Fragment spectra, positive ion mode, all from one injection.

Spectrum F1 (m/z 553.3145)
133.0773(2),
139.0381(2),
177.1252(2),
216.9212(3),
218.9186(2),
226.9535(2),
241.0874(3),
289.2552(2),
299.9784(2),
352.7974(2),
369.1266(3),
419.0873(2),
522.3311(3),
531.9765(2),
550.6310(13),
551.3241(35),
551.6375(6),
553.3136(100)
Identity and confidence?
Composition C28H50KO8+; not identified further. Another ion of the same compound would help confirm this. Elutes at 14.3 min.

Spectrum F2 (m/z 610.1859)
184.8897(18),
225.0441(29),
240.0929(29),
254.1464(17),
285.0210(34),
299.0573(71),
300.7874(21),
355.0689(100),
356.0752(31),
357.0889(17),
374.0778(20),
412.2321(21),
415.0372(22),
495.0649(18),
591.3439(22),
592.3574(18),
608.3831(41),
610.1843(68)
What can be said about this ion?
Reads as siloxane background ion. A better scan would help confirm this. (p = 0.93). Elutes at 14.3 min.

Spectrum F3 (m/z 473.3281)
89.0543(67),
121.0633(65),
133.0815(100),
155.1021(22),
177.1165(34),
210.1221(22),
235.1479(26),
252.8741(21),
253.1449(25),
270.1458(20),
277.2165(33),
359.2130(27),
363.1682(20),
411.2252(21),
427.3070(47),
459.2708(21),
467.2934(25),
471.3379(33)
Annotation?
Tentative composition C29H45O5+. A better scan would help confirm this. Much of the strong signal is not assigned to this ion. Elutes at 14.3 min.

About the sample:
Instrument: maXis 4G
Run type: blank
Data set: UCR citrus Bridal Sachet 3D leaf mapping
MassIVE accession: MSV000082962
